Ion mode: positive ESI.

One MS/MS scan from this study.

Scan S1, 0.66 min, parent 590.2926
strong (>30%): 519.2549 590.2902 [precursor]
medium (5-30%): 70.0654 [C4H8N+] 72.0811 [C4H10N+] 84.0810 [C5H10N+] 86.0967 [C5H12N+] 99.0836 129.1021 [C6H13N2O+] 152.0571 [C5H6N5O+] 152.8330 185.0925 [C8H13N2O3+] 300.1221 305.1568 376.1958 422.2011
weak (<5%): 74.0609 [C3H8NO+] 145.9158 193.8112 203.0674 346.2442
Annotation: Ion C25H41N7NaO8+, likely [M+Na]+ of C25H41N7O8; structure open. Another ion of the same compound would help confirm this.
